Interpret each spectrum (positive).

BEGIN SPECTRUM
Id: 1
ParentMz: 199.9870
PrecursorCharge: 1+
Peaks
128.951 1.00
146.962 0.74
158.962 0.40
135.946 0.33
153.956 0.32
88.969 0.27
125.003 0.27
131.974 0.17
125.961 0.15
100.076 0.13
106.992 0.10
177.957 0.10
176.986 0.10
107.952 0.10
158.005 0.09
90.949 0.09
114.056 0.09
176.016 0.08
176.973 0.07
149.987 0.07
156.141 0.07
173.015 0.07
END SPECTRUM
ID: Likely inorganic or metal-containing ion. Estimated probability 0.80. Retention time: 113 s.

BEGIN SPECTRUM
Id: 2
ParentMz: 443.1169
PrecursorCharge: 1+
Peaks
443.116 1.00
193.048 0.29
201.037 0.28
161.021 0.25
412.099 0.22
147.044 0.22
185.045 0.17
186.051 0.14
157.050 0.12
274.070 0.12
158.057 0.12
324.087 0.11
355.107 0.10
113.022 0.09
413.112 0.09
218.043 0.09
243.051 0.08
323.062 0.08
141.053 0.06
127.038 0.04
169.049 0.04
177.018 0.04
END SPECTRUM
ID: C17H24NaO12+; most likely C17H24O12 as [M+Na]+. No structure assigned. Estimated probability 0.80. Retention time: 112 s.
Fragment ions: 443.116 C17H24NaO12+ precursor; 412.099 C16H21NaO11+•; 323.062 C11H15O11+ loss of C6H9NaO; 243.051 C10H11O7+; 218.043 C8H10O7+•; 201.037 C6H10NaO6+; 193.048 C8H10NaO4+; 185.045 C8H9O5+; 177.018 C9H5O4+; 169.049 C8H9O4+; 161.021 C7H6NaO3+; 157.050 C7H9O4+; 147.044 C9H7O2+; 141.053 C5H10NaO3+

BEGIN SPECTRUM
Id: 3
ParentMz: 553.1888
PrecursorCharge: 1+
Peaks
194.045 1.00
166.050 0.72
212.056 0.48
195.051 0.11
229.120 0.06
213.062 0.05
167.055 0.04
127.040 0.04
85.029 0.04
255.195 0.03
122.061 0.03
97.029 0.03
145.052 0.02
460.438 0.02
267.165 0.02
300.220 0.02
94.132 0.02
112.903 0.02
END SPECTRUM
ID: Tentatively DIBOA dihexose, COc1ccc2c(c1)OC(OC1OC(CO)C(O)C(OC3OC(CO)C(O)C(O)C3O)C1O)C(=O)N2O or a related isomer (C21H29NO15, [M+NH4]+). Class: Benzoxazines. Estimated probability 0.53. Retention time: 111 s.
Fragment ions: 212.056 C9H10NO5+; 194.045 C9H8NO4+; 166.050 C8H8NO3+
Structure candidates for C21H29NO15 [M+NH4]+, most likely first: DIBOA dihexose, COc1ccc2c(c1)OC(OC1OC(CO)C(O)C(OC3OC(CO)C(O)C(O)C3O)C1O)C(=O)N2O 0.26; COc1ccc2c(c1)OC(OC1OC(CO)C(O)C(O)C1O)C(=O)N2OC1OC(CO)C(O)C(O)C1O 0.13; COc1ccc2c(c1)OC(OC1OC(COC3OC(CO)C(O)C(O)C3O)C(O)C(O)C1O)C(=O)N2O (in silico) 0.05; COc1ccc2c(c1)OC(OC1OC(CO)C(OC3OC(CO)C(O)C(O)C3O)C(O)C1O)C(=O)N2O (in silico) 0.03; DIMBOA + O-Hex-Hex, COc1ccc2c(c1)OC(OC1OC(CO)C(O)C(O)C1OC1OC(CO)C(O)C(O)C1O)C(=O)N2O (in silico) 0.03; other 0.50

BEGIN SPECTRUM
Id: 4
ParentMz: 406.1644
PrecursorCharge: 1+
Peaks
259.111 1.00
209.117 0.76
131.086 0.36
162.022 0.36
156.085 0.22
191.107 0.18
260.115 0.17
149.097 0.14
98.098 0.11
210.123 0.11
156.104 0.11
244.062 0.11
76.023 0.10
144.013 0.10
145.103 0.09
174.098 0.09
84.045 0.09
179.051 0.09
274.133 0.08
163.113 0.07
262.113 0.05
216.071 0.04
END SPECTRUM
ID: C16H28N3O7S+; most likely C16H27N3O7S as [M+H]+. No structure assigned. Class: Carboxylic acids and derivatives. A better scan would help confirm this. Estimated probability 0.87. Retention time: 109 s.
Fragment ions: 259.111 C11H19N2O3S+ loss of C5H9NO4; 209.117 C12H17O3+ loss of C4H11N3O4S; 191.107 C12H15O2+; 162.022 C5H8NO3S+; 156.085 C8H14NS+; 149.097 C10H13O+; 144.013 CH6NO7+; 131.086 C10H11+; 84.045 C4H6NO+; 76.023 C2H6NS+
Structure candidates for C16H27N3O7S [M+H]+, most likely first: CCCC(CC=O)SCC(NC(=O)CCC(N)C(=O)O)C(=O)NCC(=O)O 0.30; other 0.70

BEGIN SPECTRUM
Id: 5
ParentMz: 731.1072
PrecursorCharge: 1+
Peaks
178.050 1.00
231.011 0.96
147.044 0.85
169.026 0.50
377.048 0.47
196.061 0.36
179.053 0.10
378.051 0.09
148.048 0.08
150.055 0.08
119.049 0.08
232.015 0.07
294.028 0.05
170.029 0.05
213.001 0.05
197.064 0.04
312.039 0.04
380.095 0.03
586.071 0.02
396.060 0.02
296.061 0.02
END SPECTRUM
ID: Ion formula C30H28NaO20+; adduct and structure open. A better scan would help confirm this. Estimated probability 0.91. Retention time: 115 s.
Fragment ions: 377.048 C15H14NaO10+; 231.011 C6H8NaO8+; 213.001 C6H6NaO7+; 169.026 C9H6NaO2+; 147.044 C9H7O2+; 119.049 C8H7O+
Structure candidates for C15H14O10 [2M+Na]+, most likely first: O=C(O)CC(O)(C(=O)O)C(OC(=O)C=Cc1ccc(O)cc1)C(=O)O 0.19; other 0.81

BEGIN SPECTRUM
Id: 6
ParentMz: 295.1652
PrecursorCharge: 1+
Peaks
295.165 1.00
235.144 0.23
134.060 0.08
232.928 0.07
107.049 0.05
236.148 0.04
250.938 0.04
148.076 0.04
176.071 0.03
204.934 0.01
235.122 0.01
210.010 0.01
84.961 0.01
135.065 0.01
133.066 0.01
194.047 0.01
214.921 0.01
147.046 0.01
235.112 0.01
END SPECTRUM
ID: Tentatively H-Tyr-Leu-OH, CC(C)CC(NC(=O)C(N)Cc1ccc(O)cc1)C(=O)O or a related isomer (C15H22N2O4, [M+H]+). Class: Carboxylic acids and derivatives. A better scan would help confirm this. Estimated probability 0.63. Retention time: 108 s.
Fragment ions: 295.165 C15H23N2O4+ precursor; 235.144 C13H19N2O2+ loss of C2H4O2; 176.071 C10H10NO2+ loss of C5H13NO2; 148.076 C9H10NO+ loss of C6H13NO3; 134.060 C8H8NO+ loss of C7H15NO3; 107.049 C7H7O+ loss of C8H16N2O3
Structure candidates for C15H22N2O4 [M+H]+, most likely first: H-Tyr-Leu-OH, CC(C)CC(NC(=O)C(N)Cc1ccc(O)cc1)C(=O)O 0.06; H-Tyr-Ile-OH, CCC(C)C(NC(=O)C(N)Cc1ccc(O)cc1)C(=O)O 0.05; CCCCC(NC(=O)C(N)Cc1ccc(O)cc1)C(=O)O 0.03; other 0.86

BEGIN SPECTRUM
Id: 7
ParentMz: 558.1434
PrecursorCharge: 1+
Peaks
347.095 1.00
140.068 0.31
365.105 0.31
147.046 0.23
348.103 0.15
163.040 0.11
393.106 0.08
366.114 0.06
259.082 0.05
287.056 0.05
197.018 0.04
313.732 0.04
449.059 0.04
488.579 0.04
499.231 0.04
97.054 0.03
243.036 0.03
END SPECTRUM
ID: C21H29NNaO15+; most likely C21H29NO15 as [M+Na]+. No structure assigned. Estimated probability 0.89. Retention time: 106 s.
Fragment ions: 449.059 C16H17O15+ loss of C5H12NNa; 365.105 C12H22NaO11+ loss of C9H7NO4; 347.095 C12H20NaO10+; 287.056 C15H11O6+; 259.082 C11H15O7+; 163.040 C10H6NNa+•; 140.068 C5H11NNaO2+
Structure candidates for C21H29NO15 [M+Na]+, most likely first: COc1ccc2c(c1)OC(OC1OC(COC3OC(CO)C(O)C(O)C3O)C(O)C(O)C1O)C(=O)N2O (in silico) 0.07; COc1ccc2c(c1)OC(OC1OC(CO)C(OC3OC(CO)C(O)C(O)C3O)C(O)C1O)C(=O)N2O (in silico) 0.05; other 0.88

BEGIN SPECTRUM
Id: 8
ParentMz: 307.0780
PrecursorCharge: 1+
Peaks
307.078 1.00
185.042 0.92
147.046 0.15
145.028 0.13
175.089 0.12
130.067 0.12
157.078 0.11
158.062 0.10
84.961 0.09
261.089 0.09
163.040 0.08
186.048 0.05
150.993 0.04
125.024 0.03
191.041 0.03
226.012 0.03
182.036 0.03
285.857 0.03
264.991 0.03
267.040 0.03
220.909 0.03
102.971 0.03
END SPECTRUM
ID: Ion formula probably C13H16NaO7+. Another ion of the same compound would help confirm this. Estimated probability 0.56. Retention time: 107 s.
Fragment ions: 307.078 C13H16NaO7+ precursor; 185.042 C6H10NaO5+ loss of C7H6O2; 163.040 C9H7O3+ loss of C4H9NaO4; 145.028 C9H5O2+ loss of C4H11NaO5

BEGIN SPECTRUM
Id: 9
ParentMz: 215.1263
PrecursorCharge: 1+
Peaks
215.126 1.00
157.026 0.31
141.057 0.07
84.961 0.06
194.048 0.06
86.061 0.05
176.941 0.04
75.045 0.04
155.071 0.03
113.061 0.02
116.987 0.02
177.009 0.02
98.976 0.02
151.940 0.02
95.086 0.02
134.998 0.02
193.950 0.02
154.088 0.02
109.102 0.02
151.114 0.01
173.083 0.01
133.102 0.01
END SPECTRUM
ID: Ion formula probably C9H20NaO4+. Another ion of the same compound would help confirm this. Retention time: 110 s.

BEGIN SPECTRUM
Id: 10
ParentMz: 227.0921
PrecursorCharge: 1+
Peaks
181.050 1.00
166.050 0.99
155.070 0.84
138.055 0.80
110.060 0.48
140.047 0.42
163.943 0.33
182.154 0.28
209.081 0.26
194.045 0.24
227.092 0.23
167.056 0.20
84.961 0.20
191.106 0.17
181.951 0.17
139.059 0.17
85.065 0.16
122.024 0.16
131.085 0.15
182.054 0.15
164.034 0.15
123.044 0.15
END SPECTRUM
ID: C11H15O5+; most likely C11H14O5 as [M+H]+. No structure assigned. Retention time: 111 s.

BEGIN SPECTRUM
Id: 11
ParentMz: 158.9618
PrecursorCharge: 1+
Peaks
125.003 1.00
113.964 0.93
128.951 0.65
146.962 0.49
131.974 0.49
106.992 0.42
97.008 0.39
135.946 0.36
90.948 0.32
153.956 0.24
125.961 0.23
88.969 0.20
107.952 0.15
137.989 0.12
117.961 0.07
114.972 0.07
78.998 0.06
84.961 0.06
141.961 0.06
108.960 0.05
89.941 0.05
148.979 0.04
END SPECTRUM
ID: Likely inorganic or metal-containing ion. Estimated probability 0.80. Retention time: 112 s.

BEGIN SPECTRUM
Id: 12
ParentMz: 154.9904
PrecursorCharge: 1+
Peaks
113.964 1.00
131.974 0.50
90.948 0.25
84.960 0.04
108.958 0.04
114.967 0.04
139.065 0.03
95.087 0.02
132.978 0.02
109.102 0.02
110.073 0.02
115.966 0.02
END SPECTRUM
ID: Likely inorganic or metal-containing ion. Estimated probability 0.80. Retention time: 109 s.

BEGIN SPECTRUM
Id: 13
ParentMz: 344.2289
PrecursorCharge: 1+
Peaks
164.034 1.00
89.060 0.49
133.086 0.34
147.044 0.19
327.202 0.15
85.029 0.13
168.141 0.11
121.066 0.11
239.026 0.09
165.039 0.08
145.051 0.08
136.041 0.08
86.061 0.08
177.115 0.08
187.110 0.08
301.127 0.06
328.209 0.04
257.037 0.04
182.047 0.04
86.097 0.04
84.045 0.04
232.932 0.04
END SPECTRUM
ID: Ion formula C14H34NO8+; adduct and structure open. Estimated probability 0.98. Retention time: 112 s.
Fragment ions: 327.202 C14H31O8+ loss of NH3; 147.044 C9H7O2+ loss of C5H27NO6; 133.086 C6H13O3+; 89.060 C4H9O2+; 85.029 C4H5O2+

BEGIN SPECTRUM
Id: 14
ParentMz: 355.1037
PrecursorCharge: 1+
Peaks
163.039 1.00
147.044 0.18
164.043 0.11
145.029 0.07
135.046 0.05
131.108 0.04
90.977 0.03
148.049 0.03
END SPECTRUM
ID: Likely Chlorogenic Acid, O=C(C=Cc1ccc(O)c(O)c1)OC1CC(O)(C(=O)O)CC(O)C1O (C16H18O9, [M+H]+). Class: Cinnamic acids and derivatives. Estimated probability 0.84. Retention time: 110 s.
Fragment ions: 163.039 C9H7O3+ caffeoyl acylium; 147.044 C9H7O2+ coumaroyl acylium; 145.029 C9H5O2+
Structure candidates for C16H18O9 [M+H]+, most likely first: Chlorogenic Acid, O=C(C=Cc1ccc(O)c(O)c1)OC1CC(O)(C(=O)O)CC(O)C1O 0.84; Cryptochlorogenic acid, O=C(C=Cc1ccc(O)c(O)c1)OC1C(O)CC(O)(C(=O)O)CC1O 0.04; other 0.12

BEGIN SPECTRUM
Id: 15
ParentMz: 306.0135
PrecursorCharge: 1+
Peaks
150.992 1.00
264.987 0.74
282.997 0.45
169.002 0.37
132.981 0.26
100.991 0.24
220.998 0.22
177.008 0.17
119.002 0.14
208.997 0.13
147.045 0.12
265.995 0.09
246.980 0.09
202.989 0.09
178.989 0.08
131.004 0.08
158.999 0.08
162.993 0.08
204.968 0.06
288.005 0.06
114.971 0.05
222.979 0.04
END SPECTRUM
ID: Reads as iron adduct ion (FeC6H15N2O7Na+). Estimated probability 0.83. Retention time: 113 s.

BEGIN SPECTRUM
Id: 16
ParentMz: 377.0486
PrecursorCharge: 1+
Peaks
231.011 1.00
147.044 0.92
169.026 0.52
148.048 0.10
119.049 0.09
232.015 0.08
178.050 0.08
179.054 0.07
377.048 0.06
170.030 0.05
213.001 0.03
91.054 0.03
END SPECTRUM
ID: Tentatively O=C(O)CC(O)(C(=O)O)C(OC(=O)C=Cc1ccc(O)cc1)C(=O)O (C15H14O10, [M+Na]+). Estimated probability 0.61. Retention time: 115 s.
Fragment ions: 377.048 C15H14NaO10+ precursor; 231.011 C6H8NaO8+ loss of C9H6O2; 169.026 C9H6NaO2+; 147.044 C9H7O2+; 119.049 C8H7O+
Structure candidates for C15H14O10 [M+Na]+, most likely first: O=C(O)CC(O)(C(=O)O)C(OC(=O)C=Cc1ccc(O)cc1)C(=O)O 0.61; other 0.39

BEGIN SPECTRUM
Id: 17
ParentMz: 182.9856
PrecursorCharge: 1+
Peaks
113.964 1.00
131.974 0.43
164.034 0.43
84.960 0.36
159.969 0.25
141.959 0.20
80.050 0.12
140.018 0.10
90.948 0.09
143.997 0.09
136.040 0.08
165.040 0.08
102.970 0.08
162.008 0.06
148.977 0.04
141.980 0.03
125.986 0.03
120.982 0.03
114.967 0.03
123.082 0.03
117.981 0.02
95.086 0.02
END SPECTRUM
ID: Likely inorganic or metal-containing ion. Estimated probability 0.80. Retention time: 110 s.

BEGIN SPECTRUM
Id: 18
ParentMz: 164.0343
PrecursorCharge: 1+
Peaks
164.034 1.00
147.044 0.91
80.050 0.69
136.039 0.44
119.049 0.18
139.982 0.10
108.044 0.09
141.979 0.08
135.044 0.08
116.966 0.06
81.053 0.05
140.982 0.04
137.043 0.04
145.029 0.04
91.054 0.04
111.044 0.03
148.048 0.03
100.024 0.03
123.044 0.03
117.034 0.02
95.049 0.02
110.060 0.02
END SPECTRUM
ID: Ion formula probably C8H6NO3+. Retention time: 108 s.

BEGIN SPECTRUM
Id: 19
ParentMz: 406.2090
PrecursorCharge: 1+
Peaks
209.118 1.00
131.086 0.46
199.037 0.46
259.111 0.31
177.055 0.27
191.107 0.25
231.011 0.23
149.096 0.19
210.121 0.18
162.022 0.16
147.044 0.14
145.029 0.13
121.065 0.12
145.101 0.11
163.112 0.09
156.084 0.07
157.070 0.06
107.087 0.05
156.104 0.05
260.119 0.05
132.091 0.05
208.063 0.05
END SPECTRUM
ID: Tentatively 12:4+3O fatty acyl hexoside, O=C(O)CC1CCC(=O)C1CC=CCCOC1OC(CO)C(O)C(O)C1O or a related isomer (C18H28O9, [M+NH4]+). A better scan would help confirm this. Estimated probability 0.55. Retention time: 114 s.
Fragment ions: 209.118 C12H17O3+ loss of C6H15NO6; 191.107 C12H15O2+; 177.055 C10H9O3+; 163.112 C11H15O+; 149.096 C10H13O+; 147.044 C9H7O2+; 145.101 C11H13+; 145.029 C9H5O2+; 131.086 C10H11+; 121.065 C8H9O+

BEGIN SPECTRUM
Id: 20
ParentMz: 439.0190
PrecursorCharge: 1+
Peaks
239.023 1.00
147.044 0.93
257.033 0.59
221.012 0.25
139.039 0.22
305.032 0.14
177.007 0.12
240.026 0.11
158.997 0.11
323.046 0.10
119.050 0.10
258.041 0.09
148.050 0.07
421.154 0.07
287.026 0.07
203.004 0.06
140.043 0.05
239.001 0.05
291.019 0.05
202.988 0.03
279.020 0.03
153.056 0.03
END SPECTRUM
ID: Tentative formulas, best first: C15H11N4O10S+ 0.53; C11H17N2NaO11PS+ 0.09. The first would be C15H10N4O10S as [M+H]+. Under C15H11N4O10S+: fragment formulas: 323.046 C12H11N4O5S+, 291.019 C11H7N4O4S+, 287.026 C8H7N4O8+, 258.041 C13H8NO5+, 239.001 C10H7O5S+, 147.044 C9H7O2+, 139.039 C7H7O3+, 119.050 C8H7O+. Retention time: 114 s.

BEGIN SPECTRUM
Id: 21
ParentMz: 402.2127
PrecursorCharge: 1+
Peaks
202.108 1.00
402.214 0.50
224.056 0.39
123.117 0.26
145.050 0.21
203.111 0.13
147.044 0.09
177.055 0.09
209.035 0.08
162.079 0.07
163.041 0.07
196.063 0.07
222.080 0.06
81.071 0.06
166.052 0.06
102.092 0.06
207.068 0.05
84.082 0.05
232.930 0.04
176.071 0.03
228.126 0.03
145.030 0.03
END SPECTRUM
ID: C19H32NO8+; most likely C19H31NO8 as [M+H]+. No structure assigned. Class: Carboxylic acids and derivatives. A better scan would help confirm this. Estimated probability 0.92. Retention time: 106 s.
Fragment ions: 402.214 C19H32NO8+ precursor; 202.108 C9H16NO4+; 177.055 C10H9O3+; 147.044 C9H7O2+; 145.050 C6H9O4+; 123.117 C9H15+; 102.092 C5H12NO+; 84.082 C5H10N+; 81.071 C6H9+
Structure candidates for C19H31NO8 [M+H]+, most likely first: CC1(C)CC(OC(=O)CCC(=O)O)CC(C)(C)N1CCOC(=O)CCC(=O)O (in silico) 0.20; other 0.80

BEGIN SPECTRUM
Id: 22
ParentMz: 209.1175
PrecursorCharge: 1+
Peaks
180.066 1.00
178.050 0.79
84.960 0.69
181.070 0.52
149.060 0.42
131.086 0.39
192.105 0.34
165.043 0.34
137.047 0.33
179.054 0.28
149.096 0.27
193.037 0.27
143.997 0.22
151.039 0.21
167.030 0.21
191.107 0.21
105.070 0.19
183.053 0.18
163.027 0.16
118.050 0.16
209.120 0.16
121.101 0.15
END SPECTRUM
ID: Ion formula probably C12H17O3+. Some main peaks are unassigned, so the spectrum may be mixed. Retention time: 115 s.

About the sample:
Organism: Zea mays
MS platform: Q-Exactive
Preparation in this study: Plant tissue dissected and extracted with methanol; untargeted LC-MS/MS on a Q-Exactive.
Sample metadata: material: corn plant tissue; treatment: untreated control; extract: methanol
Study: Corn-Bacillus Interaction V
